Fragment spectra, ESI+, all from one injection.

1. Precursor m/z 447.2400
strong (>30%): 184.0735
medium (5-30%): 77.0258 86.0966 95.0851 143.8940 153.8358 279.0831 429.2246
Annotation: By mass alone: 95.0851 C7H11+, 86.0966 C5H12N+. Formula: undetermined. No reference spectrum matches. RT = 345 s

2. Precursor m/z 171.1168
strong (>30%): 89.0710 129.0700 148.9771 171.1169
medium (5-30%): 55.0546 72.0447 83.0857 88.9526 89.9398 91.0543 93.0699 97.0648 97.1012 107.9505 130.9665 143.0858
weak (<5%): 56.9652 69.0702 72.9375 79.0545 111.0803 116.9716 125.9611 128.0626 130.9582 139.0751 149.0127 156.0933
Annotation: Ion formula probably C13H15+. May be an in-source fragment. RT = 353 s

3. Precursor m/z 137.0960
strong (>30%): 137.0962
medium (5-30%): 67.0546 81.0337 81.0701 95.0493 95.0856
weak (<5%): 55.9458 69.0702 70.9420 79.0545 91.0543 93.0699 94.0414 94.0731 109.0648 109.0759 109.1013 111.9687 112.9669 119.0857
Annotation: The ion is C9H13O+. This scan alone may not settle the call. RT = 387 s.
Fragment ions: 67.0546 C5H7+ (C4H6O lost); 69.0702 C5H9+ (C4H4O lost); 79.0545 C6H7+ (C3H6O lost); 81.0337 C5H5O+ (C4H8 lost); 81.0701 C6H9+ (C3H4O lost); 91.0543 C7H7+ (C2H6O lost); 93.0699 C7H9+ (C2H4O lost); 94.0414 C6H6O+•; 95.0493 C6H7O+ (C3H6 lost); 95.0856 C7H11+ (C2H2O lost); 109.0648 C7H9O+ (C2H4 lost); 109.1013 C8H13+ (CO lost); 119.0857 C9H11+ (H2O lost); 137.0962 C9H13O+ precursor

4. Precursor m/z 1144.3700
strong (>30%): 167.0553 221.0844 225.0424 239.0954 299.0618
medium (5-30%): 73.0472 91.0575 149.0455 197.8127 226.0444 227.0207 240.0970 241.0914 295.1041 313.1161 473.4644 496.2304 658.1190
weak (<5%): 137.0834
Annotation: Likely siloxane background ion. RT = 562 s

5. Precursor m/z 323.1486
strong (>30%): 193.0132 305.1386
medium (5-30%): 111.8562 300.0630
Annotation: Ion C17H23O6+, likely [M+H]+ of C17H22O6; structure open. Class: Benzene and substituted derivatives. RT = 608 s.
Fragment ions: 193.0132 C9H5O5+; 305.1386 C17H21O5+ (H2O lost)
Possible structures for C17H22O6 [M+H]+ (probability): 4-octoxycarbonylphthalic acid, CCCCCCCCOC(=O)c1ccc(C(=O)O)c(C(=O)O)c1 0.05; 4-(2-ethylhexoxycarbonyl)benzene-1,3-dicarboxylic acid, CCCCC(CC)COC(=O)c1ccc(C(=O)O)cc1C(=O)O 0.04; 4-octoxycarbonylbenzene-1,3-dicarboxylic acid, CCCCCCCCOC(=O)c1ccc(C(=O)O)cc1C(=O)O 0.03; none of these 0.88

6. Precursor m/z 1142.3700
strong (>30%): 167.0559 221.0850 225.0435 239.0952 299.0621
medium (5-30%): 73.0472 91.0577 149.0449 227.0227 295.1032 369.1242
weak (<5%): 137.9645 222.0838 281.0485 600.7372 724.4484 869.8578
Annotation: Likely siloxane background ion. RT = 634 s

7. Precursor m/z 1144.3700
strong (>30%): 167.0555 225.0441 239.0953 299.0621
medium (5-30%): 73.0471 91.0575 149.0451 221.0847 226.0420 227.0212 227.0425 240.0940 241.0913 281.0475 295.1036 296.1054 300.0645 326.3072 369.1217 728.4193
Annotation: Likely siloxane background ion. RT = 665 s

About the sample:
Sample origin: Mus musculus
Acquired on: Q Exactive
Preparation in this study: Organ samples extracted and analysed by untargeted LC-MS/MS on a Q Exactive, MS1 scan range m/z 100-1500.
Sample metadata: sex: female; material: heart
Project: ABX 3D Mouse Plates 22-28
Keywords: 3DMouse
